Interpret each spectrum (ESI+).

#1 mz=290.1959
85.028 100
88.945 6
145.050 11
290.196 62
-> Ion formula probably C14H28NO5+. RT = 2.2 min.
Fragment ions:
290.196 C14H28NO5+ precursor
145.050 C6H9O4+
85.028 C4H5O2+

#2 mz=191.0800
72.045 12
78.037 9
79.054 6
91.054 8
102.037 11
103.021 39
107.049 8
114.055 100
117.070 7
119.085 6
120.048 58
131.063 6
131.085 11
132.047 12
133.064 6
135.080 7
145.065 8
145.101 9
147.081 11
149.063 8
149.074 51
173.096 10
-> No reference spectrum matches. No formula scored well. Low-mass fragments fit 135.080 C9H11O+, 119.085 C9H11+, 117.070 C9H9+, 114.055 C5H8NO2+, 107.049 C7H7O+, 91.054 C7H7+, 79.054 C6H7+, 72.045 C3H6NO+. RT = 2.5 min

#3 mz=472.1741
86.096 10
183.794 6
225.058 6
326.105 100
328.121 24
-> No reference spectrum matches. Candidate ion formulas, none certain: C20H30N3O8S+ (score 0.25, explains 89%). Low-mass fragments fit 86.096 C5H12N+. RT = 2.7 min

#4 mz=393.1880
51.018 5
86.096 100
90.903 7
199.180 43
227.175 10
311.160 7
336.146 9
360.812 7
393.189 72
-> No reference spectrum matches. No formula scored well. Low-mass fragments fit 86.096 C5H12N+. Commonly read as 86.096 (leucine or isoleucine immonium), though other structures fit. RT = 3.3 min

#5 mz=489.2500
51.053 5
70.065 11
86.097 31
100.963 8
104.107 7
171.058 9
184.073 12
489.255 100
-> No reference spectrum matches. No formula scored well. Low-mass fragments fit 104.107 C5H14NO+, 86.097 C5H12N+, 70.065 C4H8N+. Commonly read as 104.107 (choline), 70.065 (proline immonium), though other structures fit. RT = 3.6 min

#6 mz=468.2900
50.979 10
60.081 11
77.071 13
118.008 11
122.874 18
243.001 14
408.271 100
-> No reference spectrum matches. No formula scored well. Low-mass fragments fit 77.071 C2H9N2O+, 60.081 C3H10N+. RT = 3.9 min

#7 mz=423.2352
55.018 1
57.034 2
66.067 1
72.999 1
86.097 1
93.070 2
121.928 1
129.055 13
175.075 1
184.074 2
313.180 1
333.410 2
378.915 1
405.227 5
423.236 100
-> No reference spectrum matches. No formula scored well. Low-mass fragments fit 129.055 C6H9O3+, 93.070 C7H9+, 86.097 C5H12N+, 57.034 C3H5O+, 55.018 C3H3O+. RT = 4.1 min

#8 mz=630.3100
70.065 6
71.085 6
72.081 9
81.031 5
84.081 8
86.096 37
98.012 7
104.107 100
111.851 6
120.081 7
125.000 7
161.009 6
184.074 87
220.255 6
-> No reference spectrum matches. No formula scored well. Low-mass fragments fit 120.081 C8H10N+, 104.107 C5H14NO+, 86.096 C5H12N+, 84.081 C5H10N+, 72.081 C4H10N+, 71.085 C5H11+, 70.065 C4H8N+. Commonly read as 104.107 (choline), though other structures fit. RT = 4.2 min

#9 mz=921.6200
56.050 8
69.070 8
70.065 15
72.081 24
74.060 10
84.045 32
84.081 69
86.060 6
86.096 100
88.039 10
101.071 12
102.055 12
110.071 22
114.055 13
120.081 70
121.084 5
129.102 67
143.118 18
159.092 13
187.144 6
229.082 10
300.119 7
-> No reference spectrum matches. No formula scored well. Low-mass fragments fit 159.092 C10H11N2+, 143.118 C7H15N2O+, 129.102 C6H13N2O+, 120.081 C8H10N+, 114.055 C5H8NO2+, 110.071 C5H8N3+, 102.055 C4H8NO2+, 101.071 C4H9N2O+, 88.039 C3H6NO2+, 86.096 C5H12N+, 86.060 C4H8NO+, 84.081 C5H10N+, 84.045 C4H6NO+, 74.060 C3H8NO+, 72.081 C4H10N+, 70.065 C4H8N+, 69.070 C5H9+, 56.050 C3H6N+. Commonly read as 120.081 (phenylalanine immonium), 110.071 (histidine immonium), 86.096 (leucine or isoleucine immonium), though other structures fit. RT = 4.4 min

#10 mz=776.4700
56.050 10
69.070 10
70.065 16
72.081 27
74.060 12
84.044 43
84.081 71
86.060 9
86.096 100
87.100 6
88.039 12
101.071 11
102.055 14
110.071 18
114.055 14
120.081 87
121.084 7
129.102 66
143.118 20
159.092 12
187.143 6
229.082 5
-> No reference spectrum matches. No formula scored well. Low-mass fragments fit 159.092 C10H11N2+, 143.118 C7H15N2O+, 129.102 C6H13N2O+, 120.081 C8H10N+, 114.055 C5H8NO2+, 110.071 C5H8N3+, 102.055 C4H8NO2+, 101.071 C4H9N2O+, 88.039 C3H6NO2+, 86.096 C5H12N+, 86.060 C4H8NO+, 84.081 C5H10N+, 84.044 C4H6NO+, 74.060 C3H8NO+, 72.081 C4H10N+, 70.065 C4H8N+, 69.070 C5H9+, 56.050 C3H6N+. Commonly read as 120.081 (phenylalanine immonium), 110.071 (histidine immonium), 84.081 (lysine or pipecolate immonium), though other structures fit. RT = 4.4 min

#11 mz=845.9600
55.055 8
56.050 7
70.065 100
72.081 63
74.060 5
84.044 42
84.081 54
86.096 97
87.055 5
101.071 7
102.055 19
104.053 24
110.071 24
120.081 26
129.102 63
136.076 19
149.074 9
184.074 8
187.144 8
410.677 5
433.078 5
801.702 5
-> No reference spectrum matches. No formula scored well. Low-mass fragments fit 136.076 C8H10NO+, 129.102 C6H13N2O+, 120.081 C8H10N+, 110.071 C5H8N3+, 102.055 C4H8NO2+, 101.071 C4H9N2O+, 86.096 C5H12N+, 84.081 C5H10N+, 84.044 C4H6NO+, 74.060 C3H8NO+, 72.081 C4H10N+, 70.065 C4H8N+, 56.050 C3H6N+, 55.055 C4H7+. Commonly read as 136.076 (tyrosine immonium), 120.081 (phenylalanine immonium), 110.071 (histidine immonium), though other structures fit. RT = 4.5 min

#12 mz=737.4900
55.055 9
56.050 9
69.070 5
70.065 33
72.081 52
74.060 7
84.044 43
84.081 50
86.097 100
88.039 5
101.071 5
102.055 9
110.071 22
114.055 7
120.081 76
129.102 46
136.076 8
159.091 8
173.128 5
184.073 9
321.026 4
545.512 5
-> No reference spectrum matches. No formula scored well. Low-mass fragments fit 159.091 C10H11N2+, 136.076 C8H10NO+, 129.102 C6H13N2O+, 120.081 C8H10N+, 114.055 C5H8NO2+, 110.071 C5H8N3+, 102.055 C4H8NO2+, 101.071 C4H9N2O+, 88.039 C3H6NO2+, 86.097 C5H12N+, 84.081 C5H10N+, 84.044 C4H6NO+, 74.060 C3H8NO+, 72.081 C4H10N+, 70.065 C4H8N+, 56.050 C3H6N+, 55.055 C4H7+. Commonly read as 120.081 (phenylalanine immonium), 110.071 (histidine immonium), 84.081 (lysine or pipecolate immonium), though other structures fit. RT = 4.5 min

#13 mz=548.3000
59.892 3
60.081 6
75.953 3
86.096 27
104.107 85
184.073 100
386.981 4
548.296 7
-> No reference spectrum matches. Candidate ion formulas, none certain: C33H42NO6+ (score 0.68, explains 83%). Assuming C33H42NO6+: peaks explained: 104.107 C5H14NO+, 86.096 C5H12N+, 60.081 C3H10N+. RT = 4.6 min

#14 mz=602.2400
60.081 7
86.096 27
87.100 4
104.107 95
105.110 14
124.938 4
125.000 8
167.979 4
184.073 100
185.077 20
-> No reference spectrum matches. No formula scored well. Low-mass fragments fit 104.107 C5H14NO+, 86.096 C5H12N+, 60.081 C3H10N+. Commonly read as 104.107 (choline), though other structures fit. RT = 4.7 min

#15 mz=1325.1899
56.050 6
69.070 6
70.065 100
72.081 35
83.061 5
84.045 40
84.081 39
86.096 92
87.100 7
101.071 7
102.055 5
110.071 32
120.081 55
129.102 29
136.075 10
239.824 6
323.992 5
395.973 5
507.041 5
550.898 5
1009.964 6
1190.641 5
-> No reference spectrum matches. No formula scored well. Low-mass fragments fit 136.075 C8H10NO+, 129.102 C6H13N2O+, 120.081 C8H10N+, 110.071 C5H8N3+, 102.055 C4H8NO2+, 101.071 C4H9N2O+, 86.096 C5H12N+, 84.081 C5H10N+, 84.045 C4H6NO+, 72.081 C4H10N+, 70.065 C4H8N+, 69.070 C5H9+, 56.050 C3H6N+. Commonly read as 120.081 (phenylalanine immonium), 110.071 (histidine immonium), 86.096 (leucine or isoleucine immonium), though other structures fit. RT = 4.9 min

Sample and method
Sample origin: Mus musculus
Acquired on: Q Exactive
Preparation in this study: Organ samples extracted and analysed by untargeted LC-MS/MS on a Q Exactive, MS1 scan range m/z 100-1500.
Material: heart
Sex: female
Project: ABX 3D Mouse Plates 22-28
Tags: 3DMouse
